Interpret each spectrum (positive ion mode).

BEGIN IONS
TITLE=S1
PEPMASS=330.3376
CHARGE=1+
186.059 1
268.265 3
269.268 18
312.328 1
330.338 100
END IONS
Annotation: Best ion formula, uncertain: C20H44NO2+. This scan alone may not settle the call. It comes off at 421 s.

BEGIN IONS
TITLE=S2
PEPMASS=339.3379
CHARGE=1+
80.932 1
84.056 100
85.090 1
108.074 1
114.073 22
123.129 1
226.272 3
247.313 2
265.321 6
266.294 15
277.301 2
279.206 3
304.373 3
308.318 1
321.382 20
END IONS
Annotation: Best ion formula, uncertain: C21H43N2O+. This scan alone may not settle the call. It comes off at 427 s.

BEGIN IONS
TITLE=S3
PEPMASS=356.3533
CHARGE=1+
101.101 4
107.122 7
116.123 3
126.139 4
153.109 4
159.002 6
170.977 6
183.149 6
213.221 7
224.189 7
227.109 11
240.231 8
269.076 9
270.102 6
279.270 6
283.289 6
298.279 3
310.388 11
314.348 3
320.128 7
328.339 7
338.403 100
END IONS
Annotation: Best ion formula, uncertain: C22H46NO2+. Some main peaks are unassigned, so the spectrum may be mixed. It comes off at 428 s.

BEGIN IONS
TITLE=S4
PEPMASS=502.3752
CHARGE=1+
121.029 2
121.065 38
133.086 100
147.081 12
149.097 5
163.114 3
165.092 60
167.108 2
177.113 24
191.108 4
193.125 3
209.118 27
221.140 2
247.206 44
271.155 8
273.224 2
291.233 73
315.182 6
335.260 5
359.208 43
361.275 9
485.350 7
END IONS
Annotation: [M+NH4]+ of C27H48O7; a weak lead is CCCCCCCCCc1ccc(OCCOCCOCCOCCOCCOCCO)cc1 or something close to it. It comes off at 419 s.
Ranked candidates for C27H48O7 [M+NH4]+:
  CCCCCCCCCc1ccc(OCCOCCOCCOCCOCCOCCO)cc1, p=0.37
  CCCCCCC(C)(C)c1ccc(OCCOCCOCCOCCOCCOCCO)cc1, p=0.29
  CCC(C)CCC(CC)c1ccc(OCCOCCOCCOCCOCCOCCO)cc1, p=0.04
  something else, p=0.30
Peak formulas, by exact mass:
  121.065 = C8H9O+
  147.081 = C10H11O+
  149.097 = C10H13O+
  165.092 = C10H13O2+
  191.108 = C12H15O2+
  209.118 = C12H17O3+
  247.206 = C17H27O+
  271.155 = C14H23O5+
  315.182 = C16H27O6+
  359.208 = C18H31O7+
  485.350 = C27H49O7+ loss of NH3

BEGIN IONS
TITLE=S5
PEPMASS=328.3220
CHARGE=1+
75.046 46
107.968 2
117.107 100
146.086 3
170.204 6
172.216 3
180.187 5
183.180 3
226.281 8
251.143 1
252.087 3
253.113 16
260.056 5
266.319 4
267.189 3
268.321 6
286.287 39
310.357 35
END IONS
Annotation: The ion is C20H42NO2+. Some main peaks are unassigned, so the spectrum may be mixed. It comes off at 421 s.

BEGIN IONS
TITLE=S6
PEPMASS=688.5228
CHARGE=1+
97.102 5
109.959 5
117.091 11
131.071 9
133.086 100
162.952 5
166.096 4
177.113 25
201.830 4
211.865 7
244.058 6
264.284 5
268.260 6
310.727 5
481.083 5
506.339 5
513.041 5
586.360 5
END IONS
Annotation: [M+NH4]+ of C34H70O12; a weak lead is CCCCCCCOCCOCCOCCOCCOCCOCCOCCOCCOCCOCCOCCOCCCCC or something close to it. Class: Organooxygen compounds. This scan alone may not settle the call. It comes off at 426 s.
Ranked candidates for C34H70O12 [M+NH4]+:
  CCCCCCCCCCCCOCCOCCOCCOCCOCCOCCOCCOCCOCCOCCOCCO, p=0.30
  CCCCCCCCCOCCOCCOCCOCCOCCOCCOCCOCCOCCOCCOCCOCCC, p=0.12
  CCCCCCCOCCOCCOCCOCCOCCOCCOCCOCCOCCOCCOCCOCCCCC, p=0.03
  CCCCCCCCOCCOCCOCCOCCOCCOCCOCCOCCOCCOCCOCCOCCCC, p=0.03
  something else, p=0.52
Peak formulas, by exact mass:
  97.102 = C7H13+
  117.091 = C6H13O2+
  131.071 = C6H11O3+
  133.086 = C6H13O3+
  177.113 = C8H17O4+

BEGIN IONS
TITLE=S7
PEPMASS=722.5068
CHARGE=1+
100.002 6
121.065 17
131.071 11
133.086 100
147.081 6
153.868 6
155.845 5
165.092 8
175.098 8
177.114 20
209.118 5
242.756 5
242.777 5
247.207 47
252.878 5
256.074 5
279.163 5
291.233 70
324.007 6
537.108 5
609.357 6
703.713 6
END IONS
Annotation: [M+NH4]+ of C37H68O12; a weak lead is CCCCCCCCCc1ccc(OCCOCCOCCOCCOCCOCCOCCOCCOCCOCCOCCO)cc1 or something close to it. Class: Phenol ethers. It comes off at 433 s.
Ranked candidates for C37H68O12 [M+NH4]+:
  CCCCCCCCCc1ccc(OCCOCCOCCOCCOCCOCCOCCOCCOCCOCCOCCO)cc1, p=0.39
  CCCCCCC(C)(C)c1ccc(OCCOCCOCCOCCOCCOCCOCCOCCOCCOCCOCCO)cc1, p=0.05
  CCC(C)CCC(CC)c1ccc(OCCOCCOCCOCCOCCOCCOCCOCCOCCOCCOCCO)cc1, p=0.05
  CCCCCC(C)(CC)c1ccc(OCCOCCOCCOCCOCCOCCOCCOCCOCCOCCOCCO)cc1, p=0.04
  something else, p=0.47
Peak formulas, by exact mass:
  121.065 = C8H9O+
  131.071 = C6H11O3+
  133.086 = C6H13O3+
  147.081 = C10H11O+
  165.092 = C10H13O2+
  175.098 = C8H15O4+
  177.114 = C8H17O4+
  209.118 = C12H17O3+
  247.207 = C17H27O+
  291.233 = C19H31O2+

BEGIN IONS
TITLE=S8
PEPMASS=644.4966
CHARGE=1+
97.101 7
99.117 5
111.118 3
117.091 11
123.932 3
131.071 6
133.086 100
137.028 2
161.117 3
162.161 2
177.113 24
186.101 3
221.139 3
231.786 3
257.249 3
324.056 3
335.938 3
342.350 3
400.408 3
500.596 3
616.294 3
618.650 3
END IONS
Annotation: [M+NH4]+ of C32H66O11; a weak lead is CCCCCCCCCCCCOCCOCCOCCOCCOCCOCCOCCOCCOCCOCCO or something close to it. It comes off at 431 s.
Ranked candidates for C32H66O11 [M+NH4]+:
  CCCCCCCCCCCCOCCOCCOCCOCCOCCOCCOCCOCCOCCOCCO, p=0.68
  something else, p=0.32
Peak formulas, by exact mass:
  97.101 = C7H13+
  99.117 = C7H15+
  117.091 = C6H13O2+
  131.071 = C6H11O3+
  133.086 = C6H13O3+
  177.113 = C8H17O4+

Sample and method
Species: Homo sapiens
MS platform: LTQ Orbitrap Velos
This injection: strain: HEK293T; time: 48 h; treatment: viral protein NSP5 plasmid; material: cells
Project: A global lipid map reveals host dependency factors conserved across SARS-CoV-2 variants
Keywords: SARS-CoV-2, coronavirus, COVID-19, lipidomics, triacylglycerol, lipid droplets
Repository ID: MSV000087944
